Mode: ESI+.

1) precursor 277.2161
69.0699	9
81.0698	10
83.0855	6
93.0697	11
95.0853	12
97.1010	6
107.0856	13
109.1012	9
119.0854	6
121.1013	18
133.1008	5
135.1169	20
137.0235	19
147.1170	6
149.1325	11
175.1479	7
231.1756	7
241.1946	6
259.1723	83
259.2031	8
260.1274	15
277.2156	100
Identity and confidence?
The ion is C18H29O2+. Elutes at 13.5 min.

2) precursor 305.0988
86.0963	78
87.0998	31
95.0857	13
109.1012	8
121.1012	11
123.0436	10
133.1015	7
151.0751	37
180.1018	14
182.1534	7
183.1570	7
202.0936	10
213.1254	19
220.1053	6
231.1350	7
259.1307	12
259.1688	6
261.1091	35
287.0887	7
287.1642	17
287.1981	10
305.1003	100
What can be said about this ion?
Precursor loses CO2 to 261.1091. Low-mass fragments fit 151.0751 C9H11O2+, 123.0436 C7H7O2+, 121.1012 C9H13+, 109.1012 C8H13+, 95.0857 C7H11+, 86.0963 C5H12N+. Elutes at 13.5 min.

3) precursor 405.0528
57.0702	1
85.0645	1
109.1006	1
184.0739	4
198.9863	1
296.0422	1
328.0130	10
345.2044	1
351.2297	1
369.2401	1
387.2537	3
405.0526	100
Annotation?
Low-mass fragments fit 109.1006 C8H13+, 85.0645 C5H9O+, 57.0702 C4H9+. Ranked ion formulas (unconfirmed): C13H17N4O7S2+ (score 0.09, explains 66%). Elutes at 13.5 min.

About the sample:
Sample origin: Homo sapiens
Preparation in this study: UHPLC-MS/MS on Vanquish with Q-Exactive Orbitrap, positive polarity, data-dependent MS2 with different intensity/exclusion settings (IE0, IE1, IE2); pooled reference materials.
This injection: material: stool; extract: lyophilized; treatment: omnivore diet; method: LC-MS/MS positive, data-dependent MS2 setting IE2
Title: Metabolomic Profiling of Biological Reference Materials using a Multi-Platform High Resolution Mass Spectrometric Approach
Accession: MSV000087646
